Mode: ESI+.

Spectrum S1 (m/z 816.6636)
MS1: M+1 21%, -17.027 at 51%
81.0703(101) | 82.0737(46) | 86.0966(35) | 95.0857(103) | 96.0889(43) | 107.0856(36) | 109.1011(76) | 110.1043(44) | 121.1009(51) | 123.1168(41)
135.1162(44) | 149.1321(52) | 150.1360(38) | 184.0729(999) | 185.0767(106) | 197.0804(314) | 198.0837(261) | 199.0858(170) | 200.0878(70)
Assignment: Small ions: 149.1321 C11H17+, 121.1009 C9H13+, 109.1011 C8H13+, 95.0857 C7H11+, 81.0703 C6H9+. No confident formula. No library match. Retention time: 14.6 min. Energy setting: 25.

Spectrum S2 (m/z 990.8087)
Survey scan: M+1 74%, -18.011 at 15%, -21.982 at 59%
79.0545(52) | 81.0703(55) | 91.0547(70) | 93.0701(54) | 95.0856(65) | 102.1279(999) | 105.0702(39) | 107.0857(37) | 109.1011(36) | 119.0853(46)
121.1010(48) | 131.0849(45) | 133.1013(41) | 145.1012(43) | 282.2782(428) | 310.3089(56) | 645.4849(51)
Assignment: Small ions: 102.1279 C6H16N+, 95.0856 C7H11+, 93.0701 C7H9+, 91.0547 C7H7+, 81.0703 C6H9+, 79.0545 C6H7+. No confident formula. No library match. Retention time: 14.4 min. Energy setting: 25.

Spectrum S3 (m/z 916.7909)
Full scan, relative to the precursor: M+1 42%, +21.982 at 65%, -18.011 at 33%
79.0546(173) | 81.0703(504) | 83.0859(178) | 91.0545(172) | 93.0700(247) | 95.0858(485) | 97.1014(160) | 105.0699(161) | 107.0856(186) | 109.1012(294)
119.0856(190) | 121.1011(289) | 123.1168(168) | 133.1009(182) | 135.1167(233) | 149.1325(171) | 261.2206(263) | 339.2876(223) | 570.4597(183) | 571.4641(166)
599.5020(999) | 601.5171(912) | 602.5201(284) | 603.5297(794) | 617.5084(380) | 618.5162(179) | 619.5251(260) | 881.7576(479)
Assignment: Best ion formula, uncertain: C57H106NO7+. Retention time: 14.6 min. Energy setting: 25.
Peaks:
  881.7576 C57H101O6+ (H2O + NH3 lost)
  599.5020 C39H67O4+
  261.2206 C18H29O+
  149.1325 C11H17+
  135.1167 C10H15+
  133.1009 C10H13+
  123.1168 C9H15+
  121.1011 C9H13+
  119.0856 C9H11+
  109.1012 C8H13+
  107.0856 C8H11+
  105.0699 C8H9+
  97.1014 C7H13+
  95.0858 C7H11+
  93.0700 C7H9+
  91.0545 C7H7+
  83.0859 C6H11+
  81.0703 C6H9+
  79.0546 C6H7+

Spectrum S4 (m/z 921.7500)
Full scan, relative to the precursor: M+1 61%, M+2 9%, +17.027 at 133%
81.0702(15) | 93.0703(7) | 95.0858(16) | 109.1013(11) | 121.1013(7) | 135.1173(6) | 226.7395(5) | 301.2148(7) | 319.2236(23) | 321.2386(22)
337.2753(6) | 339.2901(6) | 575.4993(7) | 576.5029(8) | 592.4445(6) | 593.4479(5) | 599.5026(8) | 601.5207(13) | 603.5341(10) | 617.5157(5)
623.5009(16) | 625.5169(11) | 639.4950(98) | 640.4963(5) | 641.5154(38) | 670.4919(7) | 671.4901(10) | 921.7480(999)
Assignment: Best ion formula, uncertain: C57H102NaO7+. Retention time: 14.7 min. Energy setting: 25.
Peaks:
  921.7480 precursor
  639.4950 C39H68NaO5+
  625.5169 C39H70NaO4+
  623.5009 C39H68NaO4+
  617.5157 C39H69O5+
  601.5207 C39H69O4+
  575.4993 C35H68NaO4+
  339.2901 C21H39O3+
  337.2753 C21H37O3+
  319.2236 C18H32NaO3+
  301.2148 C18H30NaO2+
  135.1173 C10H15+
  121.1013 C9H13+
  109.1013 C8H13+
  95.0858 C7H11+
  93.0703 C7H9+
  81.0702 C6H9+

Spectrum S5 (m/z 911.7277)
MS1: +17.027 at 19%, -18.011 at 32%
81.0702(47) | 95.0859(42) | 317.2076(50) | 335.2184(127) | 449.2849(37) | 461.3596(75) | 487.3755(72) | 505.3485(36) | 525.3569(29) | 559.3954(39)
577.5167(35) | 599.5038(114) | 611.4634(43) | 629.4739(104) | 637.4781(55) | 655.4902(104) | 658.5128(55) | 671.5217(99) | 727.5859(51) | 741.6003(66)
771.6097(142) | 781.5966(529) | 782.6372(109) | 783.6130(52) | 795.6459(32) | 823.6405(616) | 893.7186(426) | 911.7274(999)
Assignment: Best ion formula, uncertain: C55H100NaO8+. Retention time: 14.5 min. Energy setting: 25.
Peaks:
  911.7274 precursor
  893.7186 C55H98NaO7+ (H2O lost)
  823.6405 C50H88NaO7+ (C5H12O lost)
  795.6459 C49H88NaO6+
  783.6130 C47H84NaO7+
  782.6372 C48H87NaO6+•
  781.5966 C47H82NaO7+
  771.6097 C46H84NaO7+
  741.6003 C45H82NaO6+
  671.5217 C40H72NaO6+
  655.4902 C39H68NaO6+
  629.4739 C37H66NaO6+
  611.4634 C37H64NaO5+
  577.5167 C35H70NaO4+
  559.3954 C32H56NaO6+
  525.3569 C31H50NaO5+
  505.3485 C28H50NaO6+
  487.3755 C29H52NaO4+
  461.3596 C27H50NaO4+
  335.2184 C18H32NaO4+
  95.0859 C7H11+
  81.0702 C6H9+

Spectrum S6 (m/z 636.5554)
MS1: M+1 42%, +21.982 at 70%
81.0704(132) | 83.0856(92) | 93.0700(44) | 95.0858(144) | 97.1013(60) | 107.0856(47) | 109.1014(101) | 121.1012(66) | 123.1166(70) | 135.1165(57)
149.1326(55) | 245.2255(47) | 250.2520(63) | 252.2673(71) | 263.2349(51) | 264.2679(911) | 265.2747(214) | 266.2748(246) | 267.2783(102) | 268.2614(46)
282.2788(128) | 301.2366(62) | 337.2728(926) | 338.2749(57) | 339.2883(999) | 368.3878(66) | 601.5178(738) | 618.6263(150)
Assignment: The ion is C39H74NO5+. Retention time: 14.4 min. Energy setting: 25.
Peaks:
  601.5178 C39H69O4+ (H2O + NH3 lost)
  368.3878 C24H50NO+
  337.2728 C21H37O3+
  301.2366 C17H33O4+
  282.2788 C18H36NO+
  264.2679 C18H34N+
  149.1326 C11H17+
  135.1165 C10H15+
  123.1166 C9H15+
  121.1012 C9H13+
  109.1014 C8H13+
  107.0856 C8H11+
  97.1013 C7H13+
  95.0858 C7H11+
  93.0700 C7H9+
  83.0856 C6H11+
  81.0704 C6H9+

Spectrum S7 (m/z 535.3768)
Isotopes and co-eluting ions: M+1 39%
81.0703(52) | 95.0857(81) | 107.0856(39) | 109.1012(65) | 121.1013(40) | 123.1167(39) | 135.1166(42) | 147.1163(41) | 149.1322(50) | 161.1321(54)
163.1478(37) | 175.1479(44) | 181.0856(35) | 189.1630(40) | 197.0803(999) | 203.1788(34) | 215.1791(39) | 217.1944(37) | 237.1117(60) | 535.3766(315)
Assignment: Best ion formula, uncertain: C35H51O4+. Retention time: 14.5 min. Energy setting: 25.
Peaks:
  535.3766 precursor
  237.1117 C13H17O4+
  197.0803 C10H13O4+
  175.1479 C13H19+
  161.1321 C12H17+
  149.1322 C11H17+
  147.1163 C11H15+
  135.1166 C10H15+
  121.1013 C9H13+
  109.1012 C8H13+
  95.0857 C7H11+
  81.0703 C6H9+

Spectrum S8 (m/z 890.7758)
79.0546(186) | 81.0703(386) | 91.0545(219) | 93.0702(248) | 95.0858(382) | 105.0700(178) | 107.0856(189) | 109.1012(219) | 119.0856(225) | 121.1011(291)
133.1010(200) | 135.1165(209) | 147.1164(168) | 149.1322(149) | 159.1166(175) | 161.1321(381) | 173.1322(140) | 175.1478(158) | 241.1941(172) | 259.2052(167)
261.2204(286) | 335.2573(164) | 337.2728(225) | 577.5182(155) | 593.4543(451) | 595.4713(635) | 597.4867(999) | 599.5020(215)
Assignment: The ion is C55H104NO7+. Class: Glycerolipids. This scan alone may not settle the call. The spectrum may be mixed. Retention time: 14.6 min. Energy setting: 25.
Peaks:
  577.5182 C37H69O4+
  337.2728 C21H37O3+
  335.2573 C21H35O3+
  259.2052 C18H27O+
  175.1478 C13H19+
  173.1322 C13H17+
  161.1321 C12H17+
  159.1166 C12H15+
  149.1322 C11H17+
  147.1164 C11H15+
  135.1165 C10H15+
  133.1010 C10H13+
  121.1011 C9H13+
  119.0856 C9H11+
  109.1012 C8H13+
  107.0856 C8H11+
  105.0700 C8H9+
  95.0858 C7H11+
  93.0702 C7H9+
  91.0545 C7H7+
  81.0703 C6H9+
  79.0546 C6H7+

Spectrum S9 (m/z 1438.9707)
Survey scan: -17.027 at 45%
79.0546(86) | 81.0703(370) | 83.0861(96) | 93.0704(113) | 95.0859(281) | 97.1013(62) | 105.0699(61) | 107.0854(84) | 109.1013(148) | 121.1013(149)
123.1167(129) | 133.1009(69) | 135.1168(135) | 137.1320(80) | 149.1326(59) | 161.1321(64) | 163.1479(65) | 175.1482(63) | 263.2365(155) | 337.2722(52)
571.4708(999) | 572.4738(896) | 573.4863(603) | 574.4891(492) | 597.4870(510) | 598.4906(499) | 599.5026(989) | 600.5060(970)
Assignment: Best ion formula, uncertain: C79H142NO17P2+. Some main peaks are unassigned, so the spectrum may be mixed. Retention time: 14.6 min. Energy setting: 25.

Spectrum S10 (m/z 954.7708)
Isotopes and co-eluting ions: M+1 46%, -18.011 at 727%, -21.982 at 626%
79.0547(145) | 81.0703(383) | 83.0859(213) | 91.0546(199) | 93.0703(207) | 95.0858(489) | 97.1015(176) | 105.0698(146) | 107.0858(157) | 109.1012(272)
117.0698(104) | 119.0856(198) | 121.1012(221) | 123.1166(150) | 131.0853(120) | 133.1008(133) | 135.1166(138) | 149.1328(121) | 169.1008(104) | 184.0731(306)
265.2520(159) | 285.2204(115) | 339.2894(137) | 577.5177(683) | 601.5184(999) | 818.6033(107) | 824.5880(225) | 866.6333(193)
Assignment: Small ions: 169.1008 C13H13+, 149.1328 C11H17+, 135.1166 C10H15+, 133.1008 C10H13+, 131.0853 C10H11+, 123.1166 C9H15+, 121.1012 C9H13+, 119.0856 C9H11+, 117.0698 C9H9+, 109.1012 C8H13+, 107.0858 C8H11+, 105.0698 C8H9+, 97.1015 C7H13+, 95.0858 C7H11+, 93.0703 C7H9+, 91.0546 C7H7+, 83.0859 C6H11+, 81.0703 C6H9+, 79.0547 C6H7+. No confident formula. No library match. Retention time: 14.5 min. Energy setting: 25.

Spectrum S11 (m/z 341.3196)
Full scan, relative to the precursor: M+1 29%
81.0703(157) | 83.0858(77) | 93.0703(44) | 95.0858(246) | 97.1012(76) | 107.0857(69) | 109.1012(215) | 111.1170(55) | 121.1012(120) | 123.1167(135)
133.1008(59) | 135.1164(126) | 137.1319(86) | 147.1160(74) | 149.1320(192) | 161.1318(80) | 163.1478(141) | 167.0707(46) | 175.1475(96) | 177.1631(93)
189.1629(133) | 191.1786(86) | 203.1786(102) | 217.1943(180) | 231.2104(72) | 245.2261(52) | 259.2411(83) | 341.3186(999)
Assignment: Tentative formulas, best first: C25H41+, score 0.64. Assuming C25H41+: main product ions: 245.2261 C18H29+, 231.2104 C17H27+, 175.1475 C13H19+, 163.1478 C12H19+, 161.1318 C12H17+, 149.1320 C11H17+, 137.1319 C10H17+, 135.1164 C10H15+, 133.1008 C10H13+, 123.1167 C9H15+, 121.1012 C9H13+, 111.1170 C8H15+, 109.1012 C8H13+, 107.0857 C8H11+, 97.1012 C7H13+, 95.0858 C7H11+, 93.0703 C7H9+, 83.0858 C6H11+, 81.0703 C6H9+. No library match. Retention time: 14.6 min. Energy setting: 25.

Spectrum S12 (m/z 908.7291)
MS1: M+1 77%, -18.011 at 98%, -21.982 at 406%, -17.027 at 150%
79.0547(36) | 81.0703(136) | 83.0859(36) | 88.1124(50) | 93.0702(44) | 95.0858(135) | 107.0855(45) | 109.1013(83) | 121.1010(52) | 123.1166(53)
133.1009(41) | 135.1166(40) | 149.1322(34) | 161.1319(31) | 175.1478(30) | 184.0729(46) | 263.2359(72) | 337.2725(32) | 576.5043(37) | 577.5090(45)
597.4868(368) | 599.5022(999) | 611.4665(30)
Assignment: Best ion formula, uncertain: C55H99NNaO7+. Another ion of the same compound would help confirm this. Retention time: 14.4 min. Energy setting: 25.
Peaks:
  263.2359 C16H32NaO+
  184.0729 C10H11NNaO+
  135.1166 C10H15+
  133.1009 C10H13+
  123.1166 C9H15+
  121.1010 C9H13+
  109.1013 C8H13+
  107.0855 C8H11+
  95.0858 C7H11+
  93.0702 C7H9+
  88.1124 C5H14N+
  81.0703 C6H9+

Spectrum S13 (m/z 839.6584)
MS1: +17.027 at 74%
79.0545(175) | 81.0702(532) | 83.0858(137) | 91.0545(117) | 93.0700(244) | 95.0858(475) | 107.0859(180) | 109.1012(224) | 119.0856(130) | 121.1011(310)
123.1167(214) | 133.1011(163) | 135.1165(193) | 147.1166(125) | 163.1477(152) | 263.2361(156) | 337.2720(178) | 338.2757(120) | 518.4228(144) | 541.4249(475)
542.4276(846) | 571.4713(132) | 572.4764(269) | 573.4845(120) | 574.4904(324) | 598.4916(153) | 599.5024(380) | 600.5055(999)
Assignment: Small ions: 163.1477 C12H19+, 147.1166 C11H15+, 135.1165 C10H15+, 133.1011 C10H13+, 123.1167 C9H15+, 121.1011 C9H13+, 119.0856 C9H11+, 109.1012 C8H13+, 107.0859 C8H11+, 95.0858 C7H11+, 93.0700 C7H9+, 91.0545 C7H7+, 83.0858 C6H11+, 81.0702 C6H9+, 79.0545 C6H7+. No confident formula. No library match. Retention time: 14.6 min. Energy setting: 25.

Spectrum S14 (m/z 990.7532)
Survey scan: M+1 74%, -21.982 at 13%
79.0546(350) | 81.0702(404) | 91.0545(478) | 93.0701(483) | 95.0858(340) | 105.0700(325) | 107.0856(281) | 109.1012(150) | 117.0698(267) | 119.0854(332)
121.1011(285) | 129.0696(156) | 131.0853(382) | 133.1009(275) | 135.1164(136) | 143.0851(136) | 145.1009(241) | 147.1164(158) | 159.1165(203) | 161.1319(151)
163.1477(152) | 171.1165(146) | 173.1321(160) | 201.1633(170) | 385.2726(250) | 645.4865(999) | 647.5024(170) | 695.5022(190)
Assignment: Best ion formula, uncertain: C63H101NNaO6+. Another ion of the same compound would help confirm this. Retention time: 14.7 min. Energy setting: 25.
Peaks:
  385.2726 C23H38NaO3+
  201.1633 C15H21+
  173.1321 C13H17+
  171.1165 C13H15+
  163.1477 C12H19+
  161.1319 C12H17+
  159.1165 C12H15+
  147.1164 C11H15+
  145.1009 C11H13+
  143.0851 C11H11+
  135.1164 C10H15+
  133.1009 C10H13+
  131.0853 C10H11+
  129.0696 C10H9+
  121.1011 C9H13+
  119.0854 C9H11+
  117.0698 C9H9+
  109.1012 C8H13+
  107.0856 C8H11+
  105.0700 C8H9+
  95.0858 C7H11+
  93.0701 C7H9+
  91.0545 C7H7+
  81.0702 C6H9+
  79.0546 C6H7+

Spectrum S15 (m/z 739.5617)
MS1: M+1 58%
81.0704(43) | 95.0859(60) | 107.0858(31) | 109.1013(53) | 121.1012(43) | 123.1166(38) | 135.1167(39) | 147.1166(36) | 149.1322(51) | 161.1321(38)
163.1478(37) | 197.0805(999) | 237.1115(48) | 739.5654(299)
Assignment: Tentative formulas, best first: C43H80O7P+, score 0.80; C45H75N2O6+, score 0.09. Top candidate: [M+H]+ of C43H79O7P. Assuming C43H80O7P+: fragments: 237.1115 C13H17O4+, 197.0805 C10H13O4+, 149.1322 C11H17+, 121.1012 C9H13+, 109.1013 C8H13+, 95.0859 C7H11+, 81.0704 C6H9+. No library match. Retention time: 14.6 min. Energy setting: 25.

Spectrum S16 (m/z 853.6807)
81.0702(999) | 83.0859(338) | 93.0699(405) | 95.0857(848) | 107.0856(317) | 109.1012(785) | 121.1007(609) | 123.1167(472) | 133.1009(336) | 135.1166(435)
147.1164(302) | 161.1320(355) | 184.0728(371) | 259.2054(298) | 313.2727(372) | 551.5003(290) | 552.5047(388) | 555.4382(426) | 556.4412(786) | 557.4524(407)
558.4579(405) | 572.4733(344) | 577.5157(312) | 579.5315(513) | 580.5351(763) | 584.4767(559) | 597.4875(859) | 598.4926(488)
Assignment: Small ions: 161.1320 C12H17+, 147.1164 C11H15+, 135.1166 C10H15+, 133.1009 C10H13+, 123.1167 C9H15+, 121.1007 C9H13+, 109.1012 C8H13+, 107.0856 C8H11+, 95.0857 C7H11+, 93.0699 C7H9+, 83.0859 C6H11+, 81.0702 C6H9+. No confident formula. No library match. Retention time: 14.6 min. Energy setting: 25.

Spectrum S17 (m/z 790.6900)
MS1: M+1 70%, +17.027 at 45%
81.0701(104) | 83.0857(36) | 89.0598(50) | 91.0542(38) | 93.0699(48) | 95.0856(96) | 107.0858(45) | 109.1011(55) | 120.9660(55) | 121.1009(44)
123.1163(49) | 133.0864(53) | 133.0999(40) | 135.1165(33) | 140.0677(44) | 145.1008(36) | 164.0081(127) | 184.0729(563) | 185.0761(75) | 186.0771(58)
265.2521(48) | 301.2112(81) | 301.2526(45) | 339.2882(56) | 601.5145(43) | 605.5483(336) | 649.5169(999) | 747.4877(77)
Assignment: Small ions: 133.0864 C6H13O3+, 109.1011 C8H13+, 95.0856 C7H11+, 89.0598 C4H9O2+, 81.0701 C6H9+. No confident formula. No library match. Retention time: 14.4 min. Energy setting: 25.

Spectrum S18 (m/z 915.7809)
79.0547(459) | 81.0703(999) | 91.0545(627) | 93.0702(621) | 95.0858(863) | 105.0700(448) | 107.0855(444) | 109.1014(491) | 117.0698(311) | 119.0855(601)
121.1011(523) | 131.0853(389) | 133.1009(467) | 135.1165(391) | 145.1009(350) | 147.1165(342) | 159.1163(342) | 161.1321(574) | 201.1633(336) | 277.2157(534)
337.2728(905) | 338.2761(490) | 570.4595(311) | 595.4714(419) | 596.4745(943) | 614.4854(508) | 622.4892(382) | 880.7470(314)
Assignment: The ion is C57H104NO7+. Class: Glycerolipids. What was isolated is the M+1 isotope of that ion. The spectrum may be mixed. Retention time: 14.3 min. Energy setting: 25.

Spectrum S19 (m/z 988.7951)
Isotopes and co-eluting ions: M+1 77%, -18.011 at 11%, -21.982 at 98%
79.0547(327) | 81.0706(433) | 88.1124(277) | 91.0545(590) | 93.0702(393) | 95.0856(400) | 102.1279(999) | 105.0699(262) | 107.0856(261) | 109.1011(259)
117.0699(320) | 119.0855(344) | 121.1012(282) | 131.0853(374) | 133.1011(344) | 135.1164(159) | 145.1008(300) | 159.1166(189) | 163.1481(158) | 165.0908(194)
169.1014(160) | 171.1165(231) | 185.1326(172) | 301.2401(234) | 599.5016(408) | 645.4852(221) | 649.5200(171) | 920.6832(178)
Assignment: Small ions: 171.1165 C13H15+, 169.1014 C13H13+, 163.1481 C12H19+, 159.1166 C12H15+, 145.1008 C11H13+, 135.1164 C10H15+, 133.1011 C10H13+, 131.0853 C10H11+, 121.1012 C9H13+, 119.0855 C9H11+, 117.0699 C9H9+, 109.1011 C8H13+, 107.0856 C8H11+, 105.0699 C8H9+, 102.1279 C6H16N+, 95.0856 C7H11+, 93.0702 C7H9+, 91.0545 C7H7+, 88.1124 C5H14N+, 81.0706 C6H9+, 79.0547 C6H7+. No confident formula. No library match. Retention time: 14.5 min. Energy setting: 25.

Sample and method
Sample origin: Mus musculus
Acquired on: Thermo Q Exactive Plus Orbitrap
Study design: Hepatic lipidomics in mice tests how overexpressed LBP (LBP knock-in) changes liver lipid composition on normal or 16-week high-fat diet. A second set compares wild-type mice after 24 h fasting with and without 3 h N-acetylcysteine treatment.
Method: positive mode, reversed phase C18
Material: liver
Treatment: 24 h fasting, no NAC
Genotype: wild type
Dataset: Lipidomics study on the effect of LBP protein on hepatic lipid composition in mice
